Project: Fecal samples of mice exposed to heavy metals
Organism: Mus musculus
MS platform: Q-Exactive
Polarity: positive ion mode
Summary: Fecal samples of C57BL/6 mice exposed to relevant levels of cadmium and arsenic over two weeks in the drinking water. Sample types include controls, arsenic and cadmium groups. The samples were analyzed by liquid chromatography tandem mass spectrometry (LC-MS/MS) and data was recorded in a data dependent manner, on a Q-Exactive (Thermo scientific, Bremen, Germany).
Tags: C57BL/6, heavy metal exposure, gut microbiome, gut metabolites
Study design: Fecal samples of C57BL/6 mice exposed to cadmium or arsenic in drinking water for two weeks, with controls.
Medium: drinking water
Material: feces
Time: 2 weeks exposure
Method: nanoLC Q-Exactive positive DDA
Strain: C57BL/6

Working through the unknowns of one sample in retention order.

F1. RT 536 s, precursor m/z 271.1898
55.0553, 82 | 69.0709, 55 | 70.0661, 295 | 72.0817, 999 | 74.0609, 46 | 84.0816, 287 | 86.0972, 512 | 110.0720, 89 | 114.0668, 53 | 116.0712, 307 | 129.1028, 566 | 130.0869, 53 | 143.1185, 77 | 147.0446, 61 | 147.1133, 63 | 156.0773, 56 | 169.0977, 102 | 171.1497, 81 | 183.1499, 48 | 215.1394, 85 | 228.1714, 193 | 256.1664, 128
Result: Fragments with one fitting formula: 156.0773 C6H10N3O2+, 114.0668 C4H8N3O+, 110.0720 C5H8N3+, 86.0972 C5H12N+, 84.0816 C5H10N+, 72.0817 C4H10N+, 70.0661 C4H8N+, 69.0709 C5H9+, 55.0553 C4H7+. Commonly read as 86.0972 (leucine or isoleucine immonium), 84.0816 (lysine or pipecolate immonium), 70.0661 (proline immonium), though other structures fit. Formula: undetermined. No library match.

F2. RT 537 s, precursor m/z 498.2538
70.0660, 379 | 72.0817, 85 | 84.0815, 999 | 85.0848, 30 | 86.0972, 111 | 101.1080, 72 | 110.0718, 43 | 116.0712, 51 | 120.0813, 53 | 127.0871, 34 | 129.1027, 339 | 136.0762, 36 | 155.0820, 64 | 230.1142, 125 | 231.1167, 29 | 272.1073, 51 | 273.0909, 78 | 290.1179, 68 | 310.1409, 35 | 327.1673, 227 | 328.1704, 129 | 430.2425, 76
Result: Fragments with one fitting formula: 120.0813 C8H10N+, 116.0712 C5H10NO2+, 101.1080 C5H13N2+, 86.0972 C5H12N+, 84.0815 C5H10N+, 72.0817 C4H10N+, 70.0660 C4H8N+. Commonly read as 84.0815 (lysine or pipecolate immonium), 70.0660 (proline immonium), though other structures fit. Formula: undetermined. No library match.

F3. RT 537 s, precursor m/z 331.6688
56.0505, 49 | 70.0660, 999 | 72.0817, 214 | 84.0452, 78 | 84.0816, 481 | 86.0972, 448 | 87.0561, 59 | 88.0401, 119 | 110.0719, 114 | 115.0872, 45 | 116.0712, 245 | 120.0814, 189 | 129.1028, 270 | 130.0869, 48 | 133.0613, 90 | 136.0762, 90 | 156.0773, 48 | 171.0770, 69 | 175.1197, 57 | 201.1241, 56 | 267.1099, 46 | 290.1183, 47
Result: Fragments with one fitting formula: 129.1028 C6H13N2O+, 120.0814 C8H10N+, 116.0712 C5H10NO2+, 110.0719 C5H8N3+, 88.0401 C3H6NO2+, 87.0561 C3H7N2O+, 86.0972 C5H12N+, 84.0816 C5H10N+, 84.0452 C4H6NO+, 72.0817 C4H10N+, 70.0660 C4H8N+. Commonly read as 120.0814 (phenylalanine immonium), 86.0972 (leucine or isoleucine immonium), 84.0816 (lysine or pipecolate immonium), though other structures fit. Formula: undetermined. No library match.

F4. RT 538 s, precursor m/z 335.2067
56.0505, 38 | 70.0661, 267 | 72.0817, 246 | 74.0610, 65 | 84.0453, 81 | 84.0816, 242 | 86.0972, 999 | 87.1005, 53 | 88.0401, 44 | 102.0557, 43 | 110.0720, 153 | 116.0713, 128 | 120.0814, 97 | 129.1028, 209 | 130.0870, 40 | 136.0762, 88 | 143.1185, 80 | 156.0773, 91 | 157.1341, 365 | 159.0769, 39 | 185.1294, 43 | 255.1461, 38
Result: Fragments with one fitting formula: 156.0773 C6H10N3O2+, 143.1185 C7H15N2O+, 136.0762 C8H10NO+, 129.1028 C6H13N2O+, 120.0814 C8H10N+, 116.0713 C5H10NO2+, 110.0720 C5H8N3+, 86.0972 C5H12N+, 84.0816 C5H10N+, 84.0453 C4H6NO+, 74.0610 C3H8NO+, 72.0817 C4H10N+, 70.0661 C4H8N+. Commonly read as 110.0720 (histidine immonium), 86.0972 (leucine or isoleucine immonium), 84.0816 (lysine or pipecolate immonium), though other structures fit. Formula: undetermined. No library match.

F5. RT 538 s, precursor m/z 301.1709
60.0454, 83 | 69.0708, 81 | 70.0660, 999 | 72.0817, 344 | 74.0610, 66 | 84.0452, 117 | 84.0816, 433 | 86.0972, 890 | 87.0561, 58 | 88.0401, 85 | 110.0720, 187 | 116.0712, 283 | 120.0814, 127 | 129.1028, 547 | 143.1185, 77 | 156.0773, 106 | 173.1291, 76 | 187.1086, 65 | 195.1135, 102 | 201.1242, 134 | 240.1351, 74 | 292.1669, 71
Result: Fragments with one fitting formula: 156.0773 C6H10N3O2+, 143.1185 C7H15N2O+, 129.1028 C6H13N2O+, 120.0814 C8H10N+, 116.0712 C5H10NO2+, 110.0720 C5H8N3+, 88.0401 C3H6NO2+, 87.0561 C3H7N2O+, 86.0972 C5H12N+, 84.0816 C5H10N+, 84.0452 C4H6NO+, 74.0610 C3H8NO+, 72.0817 C4H10N+, 70.0660 C4H8N+, 69.0708 C5H9+, 60.0454 C2H6NO+. Commonly read as 110.0720 (histidine immonium), 86.0972 (leucine or isoleucine immonium), 84.0816 (lysine or pipecolate immonium), though other structures fit. Formula: undetermined. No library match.

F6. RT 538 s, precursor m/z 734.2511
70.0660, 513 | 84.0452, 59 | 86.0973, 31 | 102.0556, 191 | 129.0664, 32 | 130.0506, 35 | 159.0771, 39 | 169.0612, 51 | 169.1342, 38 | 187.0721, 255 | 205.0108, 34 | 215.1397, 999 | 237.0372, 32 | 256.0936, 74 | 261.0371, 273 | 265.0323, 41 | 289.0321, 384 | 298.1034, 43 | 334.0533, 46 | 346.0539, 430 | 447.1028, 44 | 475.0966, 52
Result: Fragments with one fitting formula: 169.0612 C7H9N2O3+, 102.0556 C4H8NO2+, 84.0452 C4H6NO+, 70.0660 C4H8N+. Commonly read as 70.0660 (proline immonium), though other structures fit. Formula: undetermined. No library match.

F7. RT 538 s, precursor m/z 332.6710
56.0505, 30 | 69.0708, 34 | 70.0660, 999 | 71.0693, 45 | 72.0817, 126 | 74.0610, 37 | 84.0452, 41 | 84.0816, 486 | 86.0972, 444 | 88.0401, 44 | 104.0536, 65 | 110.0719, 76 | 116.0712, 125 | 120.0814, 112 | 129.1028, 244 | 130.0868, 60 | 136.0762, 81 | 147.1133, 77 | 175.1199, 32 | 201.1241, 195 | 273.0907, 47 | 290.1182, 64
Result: Fragments with one fitting formula: 129.1028 C6H13N2O+, 120.0814 C8H10N+, 116.0712 C5H10NO2+, 110.0719 C5H8N3+, 86.0972 C5H12N+, 84.0816 C5H10N+, 72.0817 C4H10N+, 70.0660 C4H8N+. Commonly read as 86.0972 (leucine or isoleucine immonium), 84.0816 (lysine or pipecolate immonium), 70.0660 (proline immonium), though other structures fit. Formula: undetermined. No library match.

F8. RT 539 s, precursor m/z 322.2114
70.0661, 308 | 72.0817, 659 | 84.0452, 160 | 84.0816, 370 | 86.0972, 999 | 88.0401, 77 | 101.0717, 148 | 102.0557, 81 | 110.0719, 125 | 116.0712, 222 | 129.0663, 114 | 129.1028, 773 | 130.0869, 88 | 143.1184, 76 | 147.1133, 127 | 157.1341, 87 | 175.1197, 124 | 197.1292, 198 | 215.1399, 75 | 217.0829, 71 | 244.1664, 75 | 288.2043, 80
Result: Fragments with one fitting formula: 147.1133 C6H15N2O2+, 130.0869 C6H12NO2+, 129.1028 C6H13N2O+, 129.0663 C5H9N2O2+, 116.0712 C5H10NO2+, 110.0719 C5H8N3+, 102.0557 C4H8NO2+, 101.0717 C4H9N2O+, 88.0401 C3H6NO2+, 86.0972 C5H12N+, 84.0816 C5H10N+, 84.0452 C4H6NO+, 72.0817 C4H10N+, 70.0661 C4H8N+. Commonly read as 86.0972 (leucine or isoleucine immonium), 84.0816 (lysine or pipecolate immonium), 84.0452 (glutamate or glutamine fragment), though other structures fit. Formula: undetermined. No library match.

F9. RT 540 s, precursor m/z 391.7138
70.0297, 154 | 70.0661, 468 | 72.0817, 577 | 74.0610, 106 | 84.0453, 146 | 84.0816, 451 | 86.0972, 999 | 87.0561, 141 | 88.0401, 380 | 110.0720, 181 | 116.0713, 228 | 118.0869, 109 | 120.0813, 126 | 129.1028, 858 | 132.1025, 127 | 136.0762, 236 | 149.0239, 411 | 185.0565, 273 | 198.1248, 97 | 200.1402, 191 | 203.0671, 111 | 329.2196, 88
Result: Fragments with one fitting formula: 132.1025 C6H14NO2+, 129.1028 C6H13N2O+, 120.0813 C8H10N+, 118.0869 C5H12NO2+, 116.0713 C5H10NO2+, 110.0720 C5H8N3+, 88.0401 C3H6NO2+, 87.0561 C3H7N2O+, 86.0972 C5H12N+, 84.0816 C5H10N+, 84.0453 C4H6NO+, 74.0610 C3H8NO+, 72.0817 C4H10N+, 70.0661 C4H8N+, 70.0297 C3H4NO+. Commonly read as 110.0720 (histidine immonium), 86.0972 (leucine or isoleucine immonium), 84.0816 (lysine or pipecolate immonium), though other structures fit. Formula: undetermined. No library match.

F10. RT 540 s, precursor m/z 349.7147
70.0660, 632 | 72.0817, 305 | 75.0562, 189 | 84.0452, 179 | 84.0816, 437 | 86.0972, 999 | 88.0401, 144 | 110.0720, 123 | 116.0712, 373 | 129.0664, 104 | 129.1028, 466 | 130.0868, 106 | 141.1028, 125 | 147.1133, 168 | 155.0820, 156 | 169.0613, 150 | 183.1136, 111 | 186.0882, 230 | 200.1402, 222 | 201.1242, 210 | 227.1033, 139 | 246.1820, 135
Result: Fragments with one fitting formula: 147.1133 C6H15N2O2+, 130.0868 C6H12NO2+, 129.1028 C6H13N2O+, 129.0664 C5H9N2O2+, 116.0712 C5H10NO2+, 110.0720 C5H8N3+, 88.0401 C3H6NO2+, 86.0972 C5H12N+, 84.0816 C5H10N+, 84.0452 C4H6NO+, 75.0562 C2H7N2O+, 72.0817 C4H10N+, 70.0660 C4H8N+. Commonly read as 86.0972 (leucine or isoleucine immonium), 84.0816 (lysine or pipecolate immonium), 84.0452 (glutamate or glutamine fragment), though other structures fit. Formula: undetermined. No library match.

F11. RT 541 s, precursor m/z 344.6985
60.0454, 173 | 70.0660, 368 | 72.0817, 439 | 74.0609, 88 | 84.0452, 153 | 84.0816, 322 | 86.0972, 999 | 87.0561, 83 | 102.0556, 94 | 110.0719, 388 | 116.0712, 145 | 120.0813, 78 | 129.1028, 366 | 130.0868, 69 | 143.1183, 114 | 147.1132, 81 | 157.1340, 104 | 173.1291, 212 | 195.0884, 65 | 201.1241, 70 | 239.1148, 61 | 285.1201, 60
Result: Fragments with one fitting formula: 130.0868 C6H12NO2+, 129.1028 C6H13N2O+, 120.0813 C8H10N+, 116.0712 C5H10NO2+, 110.0719 C5H8N3+, 102.0556 C4H8NO2+, 87.0561 C3H7N2O+, 86.0972 C5H12N+, 84.0816 C5H10N+, 84.0452 C4H6NO+, 74.0609 C3H8NO+, 72.0817 C4H10N+, 70.0660 C4H8N+, 60.0454 C2H6NO+. Commonly read as 110.0719 (histidine immonium), 86.0972 (leucine or isoleucine immonium), 84.0816 (lysine or pipecolate immonium), though other structures fit. Formula: undetermined. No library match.

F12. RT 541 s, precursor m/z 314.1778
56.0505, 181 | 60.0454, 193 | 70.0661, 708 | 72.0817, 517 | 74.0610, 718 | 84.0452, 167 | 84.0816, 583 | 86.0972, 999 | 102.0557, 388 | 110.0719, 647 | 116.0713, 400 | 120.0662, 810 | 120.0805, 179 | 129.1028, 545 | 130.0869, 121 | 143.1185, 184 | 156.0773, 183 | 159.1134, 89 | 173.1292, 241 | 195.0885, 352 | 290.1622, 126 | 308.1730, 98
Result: Fragments with one fitting formula: 130.0869 C6H12NO2+, 120.0662 C4H10NO3+, 116.0713 C5H10NO2+, 110.0719 C5H8N3+, 102.0557 C4H8NO2+, 86.0972 C5H12N+, 84.0816 C5H10N+, 84.0452 C4H6NO+, 74.0610 C3H8NO+, 72.0817 C4H10N+, 70.0661 C4H8N+, 60.0454 C2H6NO+, 56.0505 C3H6N+. Commonly read as 110.0719 (histidine immonium), 86.0972 (leucine or isoleucine immonium), 84.0816 (lysine or pipecolate immonium), though other structures fit. Candidate ion formulas, none certain: C16H28NO3S+ 0.09. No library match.

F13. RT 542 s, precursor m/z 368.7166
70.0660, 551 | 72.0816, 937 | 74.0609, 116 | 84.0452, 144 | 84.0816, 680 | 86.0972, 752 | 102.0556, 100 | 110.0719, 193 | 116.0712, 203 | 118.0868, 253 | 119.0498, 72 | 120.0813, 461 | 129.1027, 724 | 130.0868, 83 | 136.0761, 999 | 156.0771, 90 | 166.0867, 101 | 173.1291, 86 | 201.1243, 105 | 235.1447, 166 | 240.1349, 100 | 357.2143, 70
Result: Fragments with one fitting formula: 156.0771 C6H10N3O2+, 130.0868 C6H12NO2+, 120.0813 C8H10N+, 118.0868 C5H12NO2+, 116.0712 C5H10NO2+, 110.0719 C5H8N3+, 102.0556 C4H8NO2+, 86.0972 C5H12N+, 84.0816 C5H10N+, 84.0452 C4H6NO+, 74.0609 C3H8NO+, 72.0816 C4H10N+, 70.0660 C4H8N+. Commonly read as 120.0813 (phenylalanine immonium), 110.0719 (histidine immonium), 86.0972 (leucine or isoleucine immonium), though other structures fit. Formula: undetermined. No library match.

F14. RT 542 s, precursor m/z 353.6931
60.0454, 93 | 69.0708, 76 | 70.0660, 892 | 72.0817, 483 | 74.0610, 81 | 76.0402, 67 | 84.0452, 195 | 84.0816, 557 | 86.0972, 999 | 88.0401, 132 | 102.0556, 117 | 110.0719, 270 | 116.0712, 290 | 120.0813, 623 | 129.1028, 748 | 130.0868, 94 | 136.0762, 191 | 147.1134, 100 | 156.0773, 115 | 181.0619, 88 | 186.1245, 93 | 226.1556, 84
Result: Fragments with one fitting formula: 147.1134 C6H15N2O2+, 130.0868 C6H12NO2+, 129.1028 C6H13N2O+, 120.0813 C8H10N+, 116.0712 C5H10NO2+, 110.0719 C5H8N3+, 102.0556 C4H8NO2+, 88.0401 C3H6NO2+, 86.0972 C5H12N+, 84.0816 C5H10N+, 84.0452 C4H6NO+, 76.0402 C2H6NO2+, 74.0610 C3H8NO+, 72.0817 C4H10N+, 70.0660 C4H8N+, 69.0708 C5H9+, 60.0454 C2H6NO+. Commonly read as 120.0813 (phenylalanine immonium), 110.0719 (histidine immonium), 86.0972 (leucine or isoleucine immonium), though other structures fit. Formula: undetermined. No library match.

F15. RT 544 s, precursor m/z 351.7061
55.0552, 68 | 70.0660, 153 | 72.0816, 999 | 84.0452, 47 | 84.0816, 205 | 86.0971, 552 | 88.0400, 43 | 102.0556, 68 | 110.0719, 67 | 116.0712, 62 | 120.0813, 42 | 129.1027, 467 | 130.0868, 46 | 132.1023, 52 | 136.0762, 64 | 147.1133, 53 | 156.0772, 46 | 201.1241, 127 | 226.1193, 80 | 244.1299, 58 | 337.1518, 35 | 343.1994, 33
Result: Fragments with one fitting formula: 147.1133 C6H15N2O2+, 116.0712 C5H10NO2+, 110.0719 C5H8N3+, 102.0556 C4H8NO2+, 86.0971 C5H12N+, 84.0816 C5H10N+, 72.0816 C4H10N+, 70.0660 C4H8N+, 55.0552 C4H7+. Commonly read as 86.0971 (leucine or isoleucine immonium), 84.0816 (lysine or pipecolate immonium), 70.0660 (proline immonium), though other structures fit. Formula: undetermined. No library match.
